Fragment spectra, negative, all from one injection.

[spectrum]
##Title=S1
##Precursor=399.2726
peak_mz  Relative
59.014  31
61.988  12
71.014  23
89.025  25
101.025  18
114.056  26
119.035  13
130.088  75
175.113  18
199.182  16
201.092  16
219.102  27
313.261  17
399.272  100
By mass alone: 130.088 C6H12NO2-, 119.035 C4H7O4-, 114.056 C5H8NO2-, 101.025 C4H5O3-, 89.025 C3H5O3-, 71.014 C3H3O2-, 59.014 C2H3O2-. CE 27.5.

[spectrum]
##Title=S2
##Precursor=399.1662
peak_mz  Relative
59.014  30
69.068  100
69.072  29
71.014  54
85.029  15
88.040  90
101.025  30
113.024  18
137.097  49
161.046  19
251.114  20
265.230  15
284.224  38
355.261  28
Best ion formula, uncertain: C19H27O9-. CE 27.5.

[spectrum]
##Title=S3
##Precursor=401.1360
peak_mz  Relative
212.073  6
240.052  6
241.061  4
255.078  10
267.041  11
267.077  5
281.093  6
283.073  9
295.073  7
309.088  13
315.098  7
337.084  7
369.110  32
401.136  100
Likely formula C20H22N2O7 ([M-H]-, ion C20H21N2O7-). (p = 0.87). CE 27.5.
Assigned peaks: 240.052: C10H10NO6-; 255.078: C14H11N2O3-; 267.077: C15H11N2O3-; 281.093: C16H13N2O3-; 283.073: C15H11N2O4-; 295.073: C16H11N2O4-; 309.088: C17H13N2O4-; 315.098: C16H15N2O5-; 337.084: C18H13N2O5-; 369.110: C19H17N2O6-; 401.136: precursor
